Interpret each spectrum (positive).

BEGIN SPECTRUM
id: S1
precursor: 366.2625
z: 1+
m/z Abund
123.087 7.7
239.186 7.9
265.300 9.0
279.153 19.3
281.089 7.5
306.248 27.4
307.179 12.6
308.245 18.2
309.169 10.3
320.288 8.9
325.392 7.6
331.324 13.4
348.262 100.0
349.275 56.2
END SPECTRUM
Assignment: Ion formula probably C21H36NO4+. Much of the strong signal is not assigned to this ion. Eluted at 32.1 min.

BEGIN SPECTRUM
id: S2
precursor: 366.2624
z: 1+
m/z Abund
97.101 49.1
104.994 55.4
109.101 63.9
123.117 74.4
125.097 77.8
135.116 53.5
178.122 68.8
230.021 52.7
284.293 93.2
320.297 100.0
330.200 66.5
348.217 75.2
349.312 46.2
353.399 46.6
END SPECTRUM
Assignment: Ion formula probably C21H36NO4+. Eluted at 33.6 min.

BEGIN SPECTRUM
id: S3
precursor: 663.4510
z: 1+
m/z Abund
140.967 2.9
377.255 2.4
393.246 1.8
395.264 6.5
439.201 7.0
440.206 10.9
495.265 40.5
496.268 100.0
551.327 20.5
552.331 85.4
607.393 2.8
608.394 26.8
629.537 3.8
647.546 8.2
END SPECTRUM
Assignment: Likely Tris(2,4-di-tert-butylphenyl)phosphate, CC(C)(C)c1ccc(OP(=O)(Oc2ccc(C(C)(C)C)cc2C(C)(C)C)Oc2ccc(C(C)(C)C)cc2C(C)(C)C)c(C(C)(C)C)c1 (C42H63O4P, [M+H]+). Eluted at 33.1 min.

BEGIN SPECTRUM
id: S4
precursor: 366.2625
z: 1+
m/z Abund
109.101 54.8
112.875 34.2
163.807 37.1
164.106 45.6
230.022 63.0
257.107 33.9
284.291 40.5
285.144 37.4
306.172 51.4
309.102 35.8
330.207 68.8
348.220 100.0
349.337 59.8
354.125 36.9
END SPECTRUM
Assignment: Ion formula probably C21H36NO4+. Eluted at 32.2 min.

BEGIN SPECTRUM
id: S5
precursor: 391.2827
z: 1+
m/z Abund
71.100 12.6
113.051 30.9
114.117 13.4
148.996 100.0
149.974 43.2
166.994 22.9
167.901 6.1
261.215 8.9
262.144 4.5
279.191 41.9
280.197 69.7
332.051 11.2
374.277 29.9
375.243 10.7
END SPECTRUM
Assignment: Ion formula probably C24H39O4+. This scan alone may not settle the call. Much of the strong signal is not assigned to this ion. Eluted at 32.7 min.

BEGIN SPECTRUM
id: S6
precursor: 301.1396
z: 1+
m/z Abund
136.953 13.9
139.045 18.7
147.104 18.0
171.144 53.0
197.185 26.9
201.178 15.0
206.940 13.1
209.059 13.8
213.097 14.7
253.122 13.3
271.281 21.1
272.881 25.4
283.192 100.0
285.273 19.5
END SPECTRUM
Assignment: Ion formula probably C16H22NaO4+. This scan alone may not settle the call. Eluted at 33.0 min.

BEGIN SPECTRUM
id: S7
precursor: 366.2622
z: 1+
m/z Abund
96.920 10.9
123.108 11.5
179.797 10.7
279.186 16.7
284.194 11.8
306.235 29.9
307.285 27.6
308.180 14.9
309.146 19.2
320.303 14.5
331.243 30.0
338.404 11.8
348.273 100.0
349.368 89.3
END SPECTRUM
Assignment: Ion formula probably C21H36NO4+. This scan alone may not settle the call. Much of the strong signal is not assigned to this ion. Eluted at 32.9 min.

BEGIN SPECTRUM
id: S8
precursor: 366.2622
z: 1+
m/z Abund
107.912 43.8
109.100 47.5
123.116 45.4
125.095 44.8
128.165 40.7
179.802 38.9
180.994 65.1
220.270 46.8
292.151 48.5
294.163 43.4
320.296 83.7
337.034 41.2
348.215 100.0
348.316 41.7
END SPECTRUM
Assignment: Ion formula probably C21H36NO4+. This scan alone may not settle the call. Eluted at 32.9 min.

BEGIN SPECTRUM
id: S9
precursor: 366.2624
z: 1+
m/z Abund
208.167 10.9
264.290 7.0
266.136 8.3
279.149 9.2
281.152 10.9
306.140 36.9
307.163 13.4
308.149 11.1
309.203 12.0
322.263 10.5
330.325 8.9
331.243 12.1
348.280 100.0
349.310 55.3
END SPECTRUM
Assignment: Ion formula probably C21H36NO4+. This scan alone may not settle the call. Much of the strong signal is not assigned to this ion. Eluted at 32.5 min.

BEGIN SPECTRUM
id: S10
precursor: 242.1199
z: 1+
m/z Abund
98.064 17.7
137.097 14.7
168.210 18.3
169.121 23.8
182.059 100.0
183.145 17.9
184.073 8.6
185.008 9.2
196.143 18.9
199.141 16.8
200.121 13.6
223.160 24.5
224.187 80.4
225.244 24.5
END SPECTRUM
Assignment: Ion formula probably C12H20NO2S+. This scan alone may not settle the call. Much of the strong signal is not assigned to this ion. Eluted at 33.0 min.

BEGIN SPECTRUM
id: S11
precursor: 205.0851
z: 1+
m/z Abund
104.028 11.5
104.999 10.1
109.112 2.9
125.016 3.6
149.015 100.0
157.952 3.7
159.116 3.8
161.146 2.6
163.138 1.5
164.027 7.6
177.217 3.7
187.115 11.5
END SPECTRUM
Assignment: Ion formula probably C12H13O3+. This scan alone may not settle the call. Much of the strong signal is not assigned to this ion. Eluted at 32.6 min.

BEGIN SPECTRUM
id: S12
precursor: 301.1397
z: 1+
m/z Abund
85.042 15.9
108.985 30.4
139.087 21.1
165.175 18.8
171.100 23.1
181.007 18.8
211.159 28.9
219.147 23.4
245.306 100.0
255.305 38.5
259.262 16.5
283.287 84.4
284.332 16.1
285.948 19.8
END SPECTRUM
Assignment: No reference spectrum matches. No confident formula. Mass differences fit C6H10O5 to 139.087. Fragments with one fitting formula: 139.087 C7H11N2O+. Eluted at 32.3 min.

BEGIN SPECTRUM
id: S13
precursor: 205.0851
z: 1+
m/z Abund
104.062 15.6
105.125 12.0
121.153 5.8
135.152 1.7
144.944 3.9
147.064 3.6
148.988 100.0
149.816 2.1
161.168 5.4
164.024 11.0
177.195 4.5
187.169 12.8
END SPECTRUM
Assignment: The ion is C12H13O3+. This scan alone may not settle the call. Much of the strong signal is not assigned to this ion. Eluted at 32.3 min.

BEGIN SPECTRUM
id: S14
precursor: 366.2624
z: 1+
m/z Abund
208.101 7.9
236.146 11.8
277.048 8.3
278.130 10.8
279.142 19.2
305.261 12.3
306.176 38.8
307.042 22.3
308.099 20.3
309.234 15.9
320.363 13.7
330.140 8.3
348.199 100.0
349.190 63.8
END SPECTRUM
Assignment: Ion formula probably C21H36NO4+. This scan alone may not settle the call. Much of the strong signal is not assigned to this ion. Eluted at 33.6 min.

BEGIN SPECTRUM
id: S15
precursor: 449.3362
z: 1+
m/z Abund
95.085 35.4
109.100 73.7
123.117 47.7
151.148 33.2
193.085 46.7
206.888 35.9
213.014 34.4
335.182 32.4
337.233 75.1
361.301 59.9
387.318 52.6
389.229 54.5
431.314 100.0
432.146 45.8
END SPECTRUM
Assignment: Ion formula probably C26H45N2O4+. This scan alone may not settle the call. Eluted at 32.3 min.

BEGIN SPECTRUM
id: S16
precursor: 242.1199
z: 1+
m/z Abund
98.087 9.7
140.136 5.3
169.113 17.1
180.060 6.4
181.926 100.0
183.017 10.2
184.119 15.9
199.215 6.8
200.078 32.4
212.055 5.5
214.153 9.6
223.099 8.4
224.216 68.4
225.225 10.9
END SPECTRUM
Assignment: Ion formula probably C12H20NO2S+. This scan alone may not settle the call. Much of the strong signal is not assigned to this ion. Eluted at 32.6 min.

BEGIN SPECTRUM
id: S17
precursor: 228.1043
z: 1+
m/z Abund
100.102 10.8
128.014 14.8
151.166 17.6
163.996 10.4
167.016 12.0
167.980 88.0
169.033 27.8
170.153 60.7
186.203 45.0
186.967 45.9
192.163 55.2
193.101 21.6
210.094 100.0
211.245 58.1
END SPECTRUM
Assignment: Ion formula probably C11H18NO2S+. Much of the strong signal is not assigned to this ion. Eluted at 32.7 min.

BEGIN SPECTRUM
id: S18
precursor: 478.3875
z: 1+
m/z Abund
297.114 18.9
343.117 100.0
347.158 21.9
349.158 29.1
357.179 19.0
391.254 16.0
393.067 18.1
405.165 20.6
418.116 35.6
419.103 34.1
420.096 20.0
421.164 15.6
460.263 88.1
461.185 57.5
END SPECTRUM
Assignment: Ion formula probably C29H52NO4+. Much of the strong signal is not assigned to this ion. Eluted at 33.1 min.

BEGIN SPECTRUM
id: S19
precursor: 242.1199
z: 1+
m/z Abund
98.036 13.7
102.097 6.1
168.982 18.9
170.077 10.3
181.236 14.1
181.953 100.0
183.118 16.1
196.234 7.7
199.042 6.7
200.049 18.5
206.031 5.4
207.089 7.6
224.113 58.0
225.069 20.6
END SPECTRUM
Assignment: Ion formula probably C12H20NO2S+. This scan alone may not settle the call. Much of the strong signal is not assigned to this ion. Eluted at 33.3 min.

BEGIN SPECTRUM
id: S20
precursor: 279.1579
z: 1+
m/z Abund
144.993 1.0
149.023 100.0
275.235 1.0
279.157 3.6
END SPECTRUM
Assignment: Ion C16H23O4+, likely [M+H]+ of C16H22O4; structure open. Likely class: Benzene and substituted derivatives. Eluted at 33.2 min.
Chance of each structure for C16H22O4 [M+H]+: Dibutyl phthalate, CCCCOC(=O)c1ccccc1C(=O)OCCCC 0.27; Diisobutyl phthalate, CC(C)COC(=O)c1ccccc1C(=O)OCC(C)C 0.06; Octyl hydrogen phthalate, CCCCCCCCOC(=O)c1ccccc1C(=O)O 0.06; none of these 0.61
Peak assignments: 279.157 = C16H23O4+ precursor; 149.023 = C8H5O3+

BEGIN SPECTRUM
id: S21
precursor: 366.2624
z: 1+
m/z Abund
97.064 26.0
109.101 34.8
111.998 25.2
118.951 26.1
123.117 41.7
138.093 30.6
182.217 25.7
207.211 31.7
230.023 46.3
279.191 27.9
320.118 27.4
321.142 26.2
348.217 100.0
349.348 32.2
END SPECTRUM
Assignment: Ion formula probably C21H36NO4+. Eluted at 32.5 min.

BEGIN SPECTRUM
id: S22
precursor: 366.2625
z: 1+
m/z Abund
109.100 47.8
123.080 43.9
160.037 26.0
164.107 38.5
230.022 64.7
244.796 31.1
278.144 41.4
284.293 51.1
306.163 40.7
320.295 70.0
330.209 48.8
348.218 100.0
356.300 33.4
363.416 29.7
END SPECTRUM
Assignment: Ion formula probably C21H36NO4+. Eluted at 32.0 min.

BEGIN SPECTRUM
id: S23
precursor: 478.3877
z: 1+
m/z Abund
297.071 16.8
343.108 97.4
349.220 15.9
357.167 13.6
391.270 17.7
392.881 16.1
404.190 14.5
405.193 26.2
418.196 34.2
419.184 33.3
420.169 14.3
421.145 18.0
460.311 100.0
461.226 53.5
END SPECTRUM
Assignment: Ion formula probably C29H52NO4+. This scan alone may not settle the call. Much of the strong signal is not assigned to this ion. Eluted at 33.3 min.

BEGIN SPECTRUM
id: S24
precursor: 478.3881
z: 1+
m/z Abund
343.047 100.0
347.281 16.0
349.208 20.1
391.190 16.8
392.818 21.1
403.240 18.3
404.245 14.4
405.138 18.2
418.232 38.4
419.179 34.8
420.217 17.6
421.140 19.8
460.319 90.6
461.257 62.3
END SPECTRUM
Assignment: Ion formula probably C29H52NO4+. This scan alone may not settle the call. Much of the strong signal is not assigned to this ion. Eluted at 32.5 min.

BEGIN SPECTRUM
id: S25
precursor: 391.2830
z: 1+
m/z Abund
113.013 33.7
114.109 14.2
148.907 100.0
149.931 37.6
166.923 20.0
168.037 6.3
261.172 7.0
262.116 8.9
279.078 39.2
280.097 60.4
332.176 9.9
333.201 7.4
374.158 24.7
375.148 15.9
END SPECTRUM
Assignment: Ion formula probably C24H39O4+. This scan alone may not settle the call. Much of the strong signal is not assigned to this ion. Eluted at 32.4 min.

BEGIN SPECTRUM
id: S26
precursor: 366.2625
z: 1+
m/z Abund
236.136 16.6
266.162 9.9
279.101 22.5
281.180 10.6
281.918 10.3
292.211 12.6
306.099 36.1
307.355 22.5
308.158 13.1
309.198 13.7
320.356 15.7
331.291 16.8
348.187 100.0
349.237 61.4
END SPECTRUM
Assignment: Ion formula probably C21H36NO4+. Much of the strong signal is not assigned to this ion. Eluted at 32.2 min.

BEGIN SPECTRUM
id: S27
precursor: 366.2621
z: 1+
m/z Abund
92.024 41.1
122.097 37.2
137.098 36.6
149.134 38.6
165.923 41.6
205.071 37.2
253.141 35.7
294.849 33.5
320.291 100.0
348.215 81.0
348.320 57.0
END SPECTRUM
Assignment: Ion formula probably C21H36NO4+. Eluted at 32.7 min.

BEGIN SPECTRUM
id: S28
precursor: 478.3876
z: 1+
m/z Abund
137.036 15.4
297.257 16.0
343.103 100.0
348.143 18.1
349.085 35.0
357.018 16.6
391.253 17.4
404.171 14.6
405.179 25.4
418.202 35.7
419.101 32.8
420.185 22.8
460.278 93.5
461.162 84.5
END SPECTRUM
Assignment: Ion formula probably C29H52NO4+. This scan alone may not settle the call. Much of the strong signal is not assigned to this ion. Eluted at 32.6 min.

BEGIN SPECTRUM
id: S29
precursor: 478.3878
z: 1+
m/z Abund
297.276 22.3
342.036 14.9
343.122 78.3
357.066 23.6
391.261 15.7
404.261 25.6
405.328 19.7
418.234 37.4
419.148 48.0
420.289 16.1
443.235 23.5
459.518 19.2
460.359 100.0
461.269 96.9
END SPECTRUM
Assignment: Ion formula probably C29H52NO4+. This scan alone may not settle the call. Much of the strong signal is not assigned to this ion. Eluted at 32.3 min.

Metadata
Organism: Homo sapiens
Acquired on: LTQ Velos ETD
Sample: material: blood plasma; method: LC-MS/MS lipidomics positive mode; clinical group: undiagnosed disease network participant (proband or relative)
Data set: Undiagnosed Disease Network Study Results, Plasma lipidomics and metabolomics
